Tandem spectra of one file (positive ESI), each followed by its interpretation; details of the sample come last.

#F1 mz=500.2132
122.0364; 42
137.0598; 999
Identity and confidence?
Tentatively COc1cc(C(CO)C(O)c2ccc(OC3OC(CO)C(O)C(O)C3O)c(OC)c2)ccc1O or a related isomer (C23H30O11, [M+NH4]+). Estimated probability 0.50. Collision energy 27.5.
Peak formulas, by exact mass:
  137.0598 C8H9O2+
Structure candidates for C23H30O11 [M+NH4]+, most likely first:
  Hovetrichoside A, COc1cc(C(CO)C(OC2OC(CO)C(O)C(O)C2O)c2ccc(O)c(OC)c2)ccc1O, p=12%
  COc1cc(C(CO)C(O)c2ccc(OC3OC(CO)C(O)C(O)C3O)c(OC)c2)ccc1O, p=11%
  not listed, p=77%

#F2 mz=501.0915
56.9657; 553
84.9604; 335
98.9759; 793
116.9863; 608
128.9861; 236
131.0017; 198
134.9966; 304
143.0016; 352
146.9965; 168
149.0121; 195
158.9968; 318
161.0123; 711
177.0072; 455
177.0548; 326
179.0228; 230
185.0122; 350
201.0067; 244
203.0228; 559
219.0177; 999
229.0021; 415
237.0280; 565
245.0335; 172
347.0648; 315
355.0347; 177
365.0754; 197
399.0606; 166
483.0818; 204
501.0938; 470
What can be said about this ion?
Neutral losses: H2O to 483.0818, C6H10O4 to 355.0347. No confident formula. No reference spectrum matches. Collision energy 27.5.

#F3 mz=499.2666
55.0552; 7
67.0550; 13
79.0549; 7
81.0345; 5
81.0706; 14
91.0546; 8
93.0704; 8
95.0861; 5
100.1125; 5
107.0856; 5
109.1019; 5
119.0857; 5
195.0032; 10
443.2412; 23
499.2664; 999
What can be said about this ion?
Best ion formula, uncertain: C27H40NaO7+. Estimated probability 0.81. Collision energy 27.5.
Peak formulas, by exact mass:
  55.0552 C4H7+
  67.0550 C5H7+
  79.0549 C6H7+
  81.0345 C5H5O+
  81.0706 C6H9+
  91.0546 C7H7+
  93.0704 C7H9+
  95.0861 C7H11+
  107.0856 C8H11+
  109.1019 C8H13+
  119.0857 C9H11+
  443.2412 C24H36NaO6+ (C3H4O lost)
  499.2664 precursor

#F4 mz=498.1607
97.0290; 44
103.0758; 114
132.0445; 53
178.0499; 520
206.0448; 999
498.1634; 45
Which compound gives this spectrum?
Best ion formula, uncertain: C22H28NO12+. Estimated probability 0.68. Collision energy 27.5.
Peak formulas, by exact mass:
  97.0290 C5H5O2+
  103.0758 C5H11O2+
  132.0445 C8H6NO+
  178.0499 C9H8NO3+
  206.0448 C10H8NO4+
  498.1634 precursor

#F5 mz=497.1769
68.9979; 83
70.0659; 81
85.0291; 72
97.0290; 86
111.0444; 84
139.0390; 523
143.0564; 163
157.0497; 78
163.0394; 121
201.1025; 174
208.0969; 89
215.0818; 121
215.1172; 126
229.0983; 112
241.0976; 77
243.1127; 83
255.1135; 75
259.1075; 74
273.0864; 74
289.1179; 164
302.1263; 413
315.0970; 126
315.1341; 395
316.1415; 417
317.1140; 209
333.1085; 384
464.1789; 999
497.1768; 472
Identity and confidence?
Neutral losses: C6H12O6 to 317.1140. By mass alone: 157.0497 C7H9O4+, 139.0390 C7H7O3+, 111.0444 C6H7O2+, 97.0290 C5H5O2+. No confident formula. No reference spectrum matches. Collision energy 27.5.

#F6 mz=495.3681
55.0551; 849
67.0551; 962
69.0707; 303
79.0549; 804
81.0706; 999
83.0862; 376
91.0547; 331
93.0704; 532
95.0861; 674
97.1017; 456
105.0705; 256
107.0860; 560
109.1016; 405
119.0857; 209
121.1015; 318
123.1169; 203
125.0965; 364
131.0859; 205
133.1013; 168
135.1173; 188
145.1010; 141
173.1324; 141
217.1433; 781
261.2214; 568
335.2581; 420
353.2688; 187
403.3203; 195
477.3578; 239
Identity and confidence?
Best ion formula, uncertain: C29H51O6+. Collision energy 27.5.
Peak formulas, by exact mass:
  55.0551 C4H7+
  67.0551 C5H7+
  69.0707 C5H9+
  79.0549 C6H7+
  81.0706 C6H9+
  83.0862 C6H11+
  91.0547 C7H7+
  93.0704 C7H9+
  95.0861 C7H11+
  97.1017 C7H13+
  105.0705 C8H9+
  107.0860 C8H11+
  109.1016 C8H13+
  119.0857 C9H11+
  121.1015 C9H13+
  123.1169 C9H15+
  125.0965 C8H13O+
  131.0859 C10H11+
  133.1013 C10H13+
  135.1173 C10H15+
  145.1010 C11H13+
  173.1324 C13H17+
  217.1433 C11H21O4+
  261.2214 C18H29O+
  335.2581 C21H35O3+
  353.2688 C21H37O4+
  403.3203 C26H43O3+ (C3H8O3 lost)
  477.3578 C29H49O5+ (H2O lost)

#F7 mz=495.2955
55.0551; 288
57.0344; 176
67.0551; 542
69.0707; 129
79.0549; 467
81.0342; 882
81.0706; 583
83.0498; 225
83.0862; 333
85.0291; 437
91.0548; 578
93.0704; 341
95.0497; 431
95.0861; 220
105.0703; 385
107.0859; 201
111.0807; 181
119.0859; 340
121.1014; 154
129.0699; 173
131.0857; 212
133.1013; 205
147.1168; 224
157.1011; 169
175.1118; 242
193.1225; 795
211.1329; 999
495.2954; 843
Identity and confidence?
Best ion formula, uncertain: C27H43O8+. Estimated probability 0.83. Collision energy 27.5.
Peak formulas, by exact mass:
  55.0551 C4H7+
  57.0344 C3H5O+
  67.0551 C5H7+
  69.0707 C5H9+
  79.0549 C6H7+
  81.0342 C5H5O+
  81.0706 C6H9+
  83.0498 C5H7O+
  83.0862 C6H11+
  85.0291 C4H5O2+
  91.0548 C7H7+
  93.0704 C7H9+
  95.0497 C6H7O+
  95.0861 C7H11+
  105.0703 C8H9+
  107.0859 C8H11+
  111.0807 C7H11O+
  119.0859 C9H11+
  121.1014 C9H13+
  129.0699 C10H9+
  131.0857 C10H11+
  133.1013 C10H13+
  147.1168 C11H15+
  157.1011 C12H13+
  175.1118 C12H15O+
  193.1225 C12H17O2+
  211.1329 C12H19O3+
  495.2954 precursor

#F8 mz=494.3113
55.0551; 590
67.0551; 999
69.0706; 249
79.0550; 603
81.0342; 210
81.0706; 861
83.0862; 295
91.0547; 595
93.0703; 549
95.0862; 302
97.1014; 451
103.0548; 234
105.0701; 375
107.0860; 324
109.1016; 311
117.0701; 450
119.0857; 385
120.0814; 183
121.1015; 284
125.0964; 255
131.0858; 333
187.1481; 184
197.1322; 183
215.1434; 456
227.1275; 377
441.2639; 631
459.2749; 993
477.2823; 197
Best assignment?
Ion C27H44NO7+, likely [M+NH4]+ of C27H40O7; structure open. Estimated probability 0.89. Collision energy 27.5.
Peak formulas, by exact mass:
  55.0551 C4H7+
  67.0551 C5H7+
  69.0706 C5H9+
  79.0550 C6H7+
  81.0342 C5H5O+
  81.0706 C6H9+
  83.0862 C6H11+
  91.0547 C7H7+
  93.0703 C7H9+
  95.0862 C7H11+
  97.1014 C7H13+
  103.0548 C8H7+
  105.0701 C8H9+
  107.0860 C8H11+
  109.1016 C8H13+
  117.0701 C9H9+
  119.0857 C9H11+
  121.1015 C9H13+
  125.0964 C8H13O+
  131.0858 C10H11+
  187.1481 C14H19+
  197.1322 C15H17+
  215.1434 C15H19O+
  227.1275 C12H19O4+
  441.2639 C27H37O5+ (2 H2O + NH3 lost)
  459.2749 C27H39O6+ (H2O + NH3 lost)

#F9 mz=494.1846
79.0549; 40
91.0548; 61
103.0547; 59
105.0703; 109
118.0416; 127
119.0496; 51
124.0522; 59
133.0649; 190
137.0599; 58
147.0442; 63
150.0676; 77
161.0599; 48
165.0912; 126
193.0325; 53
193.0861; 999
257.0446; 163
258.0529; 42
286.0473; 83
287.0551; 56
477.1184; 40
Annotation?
Tentative formulas, best first: C24H32NO8S+ 0.74. If C24H32NO8S+: fragment formulas: 287.0551 C15H11O6+, 257.0446 C14H9O5+, 193.0861 C11H13O3+, 193.0325 C10H9O2S+, 165.0912 C10H13O2+, 161.0599 C10H9O2+, 147.0442 C9H7O2+, 137.0599 C8H9O2+, 133.0649 C9H9O+, 119.0496 C8H7O+, 105.0703 C8H9+, 103.0547 C8H7+, 91.0548 C7H7+, 79.0549 C6H7+. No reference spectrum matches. Collision energy 27.5.

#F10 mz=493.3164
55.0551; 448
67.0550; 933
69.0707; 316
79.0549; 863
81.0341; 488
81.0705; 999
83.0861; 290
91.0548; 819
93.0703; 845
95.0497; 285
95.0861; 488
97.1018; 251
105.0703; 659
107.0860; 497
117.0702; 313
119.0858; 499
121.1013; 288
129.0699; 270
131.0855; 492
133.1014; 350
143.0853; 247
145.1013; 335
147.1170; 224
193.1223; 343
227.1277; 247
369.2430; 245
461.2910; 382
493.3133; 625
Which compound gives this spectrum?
Neutral losses: CH4O to 461.2910. By mass alone: 147.1170 C11H15+, 145.1013 C11H13+, 143.0853 C11H11+, 133.1014 C10H13+, 131.0855 C10H11+, 129.0699 C10H9+, 121.1013 C9H13+, 119.0858 C9H11+, 117.0702 C9H9+, 107.0860 C8H11+, 105.0703 C8H9+, 97.1018 C7H13+, 95.0861 C7H11+, 95.0497 C6H7O+, 93.0703 C7H9+, 83.0861 C6H11+. No confident formula. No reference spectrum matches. Collision energy 27.5.

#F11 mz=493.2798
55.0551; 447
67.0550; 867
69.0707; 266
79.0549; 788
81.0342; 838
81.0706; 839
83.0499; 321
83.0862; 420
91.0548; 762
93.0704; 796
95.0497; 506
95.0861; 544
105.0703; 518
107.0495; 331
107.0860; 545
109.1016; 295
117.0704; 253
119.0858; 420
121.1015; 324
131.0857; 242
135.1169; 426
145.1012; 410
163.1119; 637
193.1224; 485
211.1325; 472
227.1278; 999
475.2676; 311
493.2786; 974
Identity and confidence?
Best ion formula, uncertain: C27H41O8+. Estimated probability 0.81. Collision energy 27.5.
Peak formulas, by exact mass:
  55.0551 C4H7+
  67.0550 C5H7+
  69.0707 C5H9+
  79.0549 C6H7+
  81.0342 C5H5O+
  81.0706 C6H9+
  83.0499 C5H7O+
  83.0862 C6H11+
  91.0548 C7H7+
  93.0704 C7H9+
  95.0497 C6H7O+
  95.0861 C7H11+
  105.0703 C8H9+
  107.0495 C7H7O+
  107.0860 C8H11+
  109.1016 C8H13+
  117.0704 C9H9+
  119.0858 C9H11+
  121.1015 C9H13+
  131.0857 C10H11+
  135.1169 C10H15+
  145.1012 C11H13+
  163.1119 C11H15O+
  193.1224 C12H17O2+
  211.1325 C12H19O3+
  227.1278 C12H19O4+
  493.2786 precursor

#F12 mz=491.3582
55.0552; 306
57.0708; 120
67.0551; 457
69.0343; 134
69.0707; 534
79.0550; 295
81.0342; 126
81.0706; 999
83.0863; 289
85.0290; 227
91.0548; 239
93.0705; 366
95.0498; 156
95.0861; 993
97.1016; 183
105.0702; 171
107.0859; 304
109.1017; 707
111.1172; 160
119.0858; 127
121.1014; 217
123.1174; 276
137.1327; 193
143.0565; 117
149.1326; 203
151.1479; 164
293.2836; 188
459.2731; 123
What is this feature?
By mass alone: 151.1479 C11H19+, 149.1326 C11H17+, 137.1327 C10H17+, 123.1174 C9H15+, 121.1014 C9H13+, 119.0858 C9H11+, 111.1172 C8H15+, 109.1017 C8H13+, 107.0859 C8H11+, 105.0702 C8H9+, 97.1016 C7H13+, 95.0861 C7H11+, 93.0705 C7H9+, 91.0548 C7H7+, 85.0290 C4H5O2+. No confident formula. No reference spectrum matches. Collision energy 27.5.

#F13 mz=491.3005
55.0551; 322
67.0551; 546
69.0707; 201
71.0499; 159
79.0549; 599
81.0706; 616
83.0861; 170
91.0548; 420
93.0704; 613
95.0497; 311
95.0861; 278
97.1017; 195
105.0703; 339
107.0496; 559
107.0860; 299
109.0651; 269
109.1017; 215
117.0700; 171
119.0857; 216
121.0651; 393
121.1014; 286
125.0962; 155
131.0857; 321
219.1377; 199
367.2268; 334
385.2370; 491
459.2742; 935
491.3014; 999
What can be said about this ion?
Best ion formula, uncertain: C28H43O7+. Estimated probability 0.56. Collision energy 27.5.
Peak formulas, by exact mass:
  55.0551 C4H7+
  67.0551 C5H7+
  69.0707 C5H9+
  71.0499 C4H7O+
  79.0549 C6H7+
  81.0706 C6H9+
  83.0861 C6H11+
  91.0548 C7H7+
  93.0704 C7H9+
  95.0497 C6H7O+
  95.0861 C7H11+
  97.1017 C7H13+
  105.0703 C8H9+
  107.0496 C7H7O+
  107.0860 C8H11+
  109.0651 C7H9O+
  109.1017 C8H13+
  117.0700 C9H9+
  119.0857 C9H11+
  121.0651 C8H9O+
  121.1014 C9H13+
  125.0962 C8H13O+
  131.0857 C10H11+
  219.1377 C14H19O2+
  385.2370 C24H33O4+
  459.2742 C27H39O6+ (CH4O lost)
  491.3014 precursor

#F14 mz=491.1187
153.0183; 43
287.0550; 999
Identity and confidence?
Likely kaempferol-O-acetylhexoside, CC(=O)OCC1OC(Oc2c(-c3ccc(O)cc3)oc3cc(O)cc(O)c3c2=O)C(O)C(O)C1O or a close isomer (C23H22O12, [M+H]+). Class: Flavonoids. Estimated probability 0.85. Collision energy 27.5.
Peak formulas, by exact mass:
  153.0183 C7H5O4+
  287.0550 C15H11O6+
Structure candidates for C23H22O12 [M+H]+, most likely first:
  kaempferol-O-acetylhexoside, CC(=O)OCC1OC(Oc2c(-c3ccc(O)cc3)oc3cc(O)cc(O)c3c2=O)C(O)C(O)C1O, p=19%
  not listed, p=81%

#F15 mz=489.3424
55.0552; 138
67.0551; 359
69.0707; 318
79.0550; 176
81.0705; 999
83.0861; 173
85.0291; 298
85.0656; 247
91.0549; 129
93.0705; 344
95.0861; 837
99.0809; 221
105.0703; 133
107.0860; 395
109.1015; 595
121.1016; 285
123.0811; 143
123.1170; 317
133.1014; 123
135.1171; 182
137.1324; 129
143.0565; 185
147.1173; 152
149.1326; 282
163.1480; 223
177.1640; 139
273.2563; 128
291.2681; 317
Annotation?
Ion C26H49O8+, likely [M+H]+ of C26H48O8; structure open. Estimated probability 0.75. Collision energy 27.5.
Peak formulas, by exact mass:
  55.0552 C4H7+
  67.0551 C5H7+
  69.0707 C5H9+
  79.0550 C6H7+
  81.0705 C6H9+
  83.0861 C6H11+
  85.0291 C4H5O2+
  85.0656 C5H9O+
  91.0549 C7H7+
  93.0705 C7H9+
  95.0861 C7H11+
  99.0809 C6H11O+
  105.0703 C8H9+
  107.0860 C8H11+
  109.1015 C8H13+
  121.1016 C9H13+
  123.0811 C8H11O+
  123.1170 C9H15+
  133.1014 C10H13+
  135.1171 C10H15+
  137.1324 C10H17+
  147.1173 C11H15+
  149.1326 C11H17+
  163.1480 C12H19+
  177.1640 C13H21+
  291.2681 C20H35O+

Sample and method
Study organism: Wisteria sinensis
Acquired on: Q Exactive
Dataset: Reference metabolome of Wisteria sinensis, several tissues, redundant spectra removed
